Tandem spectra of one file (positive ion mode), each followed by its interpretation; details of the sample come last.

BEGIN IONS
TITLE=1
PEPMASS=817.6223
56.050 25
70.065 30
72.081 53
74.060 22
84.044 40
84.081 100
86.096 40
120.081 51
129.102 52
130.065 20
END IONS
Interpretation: By mass alone: 130.065 C9H8N+, 129.102 C6H13N2O+, 120.081 C8H10N+, 86.096 C5H12N+, 84.081 C5H10N+, 84.044 C4H6NO+, 74.060 C3H8NO+, 72.081 C4H10N+, 70.065 C4H8N+, 56.050 C3H6N+. Eluted at 268 s.

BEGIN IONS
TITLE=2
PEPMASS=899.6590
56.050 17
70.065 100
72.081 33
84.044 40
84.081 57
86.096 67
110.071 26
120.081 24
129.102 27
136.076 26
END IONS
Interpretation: By mass alone: 136.076 C8H10NO+, 129.102 C6H13N2O+, 120.081 C8H10N+, 110.071 C5H8N3+, 86.096 C5H12N+, 84.081 C5H10N+, 84.044 C4H6NO+, 72.081 C4H10N+, 70.065 C4H8N+, 56.050 C3H6N+. Eluted at 303 s.

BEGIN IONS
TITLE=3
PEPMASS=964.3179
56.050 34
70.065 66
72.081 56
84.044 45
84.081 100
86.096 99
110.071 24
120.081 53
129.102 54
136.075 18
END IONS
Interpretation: By mass alone: 136.075 C8H10NO+, 129.102 C6H13N2O+, 120.081 C8H10N+, 110.071 C5H8N3+, 86.096 C5H12N+, 84.081 C5H10N+, 84.044 C4H6NO+, 72.081 C4H10N+, 70.065 C4H8N+, 56.050 C3H6N+. Eluted at 320 s.

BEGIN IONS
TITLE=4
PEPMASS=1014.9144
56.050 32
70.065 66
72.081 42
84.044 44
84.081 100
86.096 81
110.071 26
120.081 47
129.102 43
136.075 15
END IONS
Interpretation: By mass alone: 136.075 C8H10NO+, 129.102 C6H13N2O+, 120.081 C8H10N+, 110.071 C5H8N3+, 86.096 C5H12N+, 84.081 C5H10N+, 84.044 C4H6NO+, 72.081 C4H10N+, 70.065 C4H8N+, 56.050 C3H6N+. Eluted at 319 s.

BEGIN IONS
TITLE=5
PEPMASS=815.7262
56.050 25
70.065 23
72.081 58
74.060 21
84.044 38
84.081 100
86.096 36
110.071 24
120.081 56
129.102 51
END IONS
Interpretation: By mass alone: 129.102 C6H13N2O+, 120.081 C8H10N+, 110.071 C5H8N3+, 86.096 C5H12N+, 84.081 C5H10N+, 84.044 C4H6NO+, 74.060 C3H8NO+, 72.081 C4H10N+, 70.065 C4H8N+, 56.050 C3H6N+. Eluted at 265 s.

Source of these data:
Sample origin: Mus musculus
Mass spectrometer: Q Exactive
Material: jejunum
Genotype: Baat knockout
Extract: 70% methanol
Dataset: BAAT knockout mouse metabolome
MassIVE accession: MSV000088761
